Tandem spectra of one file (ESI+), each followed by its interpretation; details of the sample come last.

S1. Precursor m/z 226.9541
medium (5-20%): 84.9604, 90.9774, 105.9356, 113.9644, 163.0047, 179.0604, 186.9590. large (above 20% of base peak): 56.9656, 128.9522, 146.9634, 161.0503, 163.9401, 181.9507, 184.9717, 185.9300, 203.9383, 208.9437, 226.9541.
Reads as inorganic or metal-containing ion. Estimated probability 0.80. Eluted at 1.0 min.

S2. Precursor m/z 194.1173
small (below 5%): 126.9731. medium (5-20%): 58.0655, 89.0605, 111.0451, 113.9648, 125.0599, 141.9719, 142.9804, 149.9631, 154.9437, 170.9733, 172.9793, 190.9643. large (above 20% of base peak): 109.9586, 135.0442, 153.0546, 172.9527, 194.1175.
Peaks explained: 135.0442 C8H7O2+, 125.0599 C7H9O2+, 58.0655 C3H8N+. Tentative composition C11H16NO2+. Eluted at 1.1 min.

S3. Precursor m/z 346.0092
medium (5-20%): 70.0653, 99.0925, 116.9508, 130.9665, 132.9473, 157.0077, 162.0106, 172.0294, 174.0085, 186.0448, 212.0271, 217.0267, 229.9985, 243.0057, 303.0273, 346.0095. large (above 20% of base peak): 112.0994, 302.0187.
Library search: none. No formula scored well. Losses from the precursor: CO2 to 302.0187. Fragments with one fitting formula: 99.0925 C5H11N2+, 70.0653 C4H8N+. Eluted at 1.1 min.

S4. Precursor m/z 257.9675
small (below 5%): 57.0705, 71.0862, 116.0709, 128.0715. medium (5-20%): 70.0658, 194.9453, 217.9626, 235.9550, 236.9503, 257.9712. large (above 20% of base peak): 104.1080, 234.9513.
Reads as inorganic or metal-containing ion. Estimated probability 0.80. Eluted at 1.1 min.

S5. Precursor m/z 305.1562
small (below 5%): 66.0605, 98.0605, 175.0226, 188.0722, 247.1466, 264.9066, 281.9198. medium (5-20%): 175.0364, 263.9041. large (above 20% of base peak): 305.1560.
Composition C12H26NaO7+; not identified further. This ion alone may not settle the call. Eluted at 1.1 min.

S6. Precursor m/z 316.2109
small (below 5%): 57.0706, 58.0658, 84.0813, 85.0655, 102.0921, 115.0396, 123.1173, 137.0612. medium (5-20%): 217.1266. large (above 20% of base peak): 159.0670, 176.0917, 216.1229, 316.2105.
Tentatively COC(=O)CCC(=O)OCCN1C(C)(C)CC(O)CC1(C)C (C16H29NO5, [M+H]+). Estimated probability 0.64. Eluted at 1.1 min.
Candidates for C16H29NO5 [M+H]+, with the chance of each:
  COC(=O)CCC(=O)OCCN1C(C)(C)CC(O)CC1(C)C: 64%
  C=C(CC(=O)OC)OOCCN1C(C)(C)CC(O)CC1(C)C: 6%
  COC(=O)CCC(=O)OCCN1C(C)(C)CCC(O)C1(C)C: 3%
  something else: 27%

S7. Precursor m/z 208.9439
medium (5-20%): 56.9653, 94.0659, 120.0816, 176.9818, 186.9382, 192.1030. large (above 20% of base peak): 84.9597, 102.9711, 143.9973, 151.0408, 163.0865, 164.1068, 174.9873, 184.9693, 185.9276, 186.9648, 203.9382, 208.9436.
Reads as inorganic or metal-containing ion. Estimated probability 0.80. Eluted at 1.1 min.

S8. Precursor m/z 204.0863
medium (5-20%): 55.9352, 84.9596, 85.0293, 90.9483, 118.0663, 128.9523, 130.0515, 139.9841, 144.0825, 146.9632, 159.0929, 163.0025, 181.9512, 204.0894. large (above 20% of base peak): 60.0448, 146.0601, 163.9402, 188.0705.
Tentative composition C8H14NO5+. The call may need more than this one scan. Some main peaks are unassigned, so the spectrum may be mixed. Eluted at 1.1 min.

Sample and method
Sample origin: Homo sapiens
Mass spectrometer: Q Exactive
Preparation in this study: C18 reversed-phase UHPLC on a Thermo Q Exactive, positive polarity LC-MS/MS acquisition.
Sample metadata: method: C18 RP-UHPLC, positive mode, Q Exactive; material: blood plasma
Dataset: ONR HumanStudy
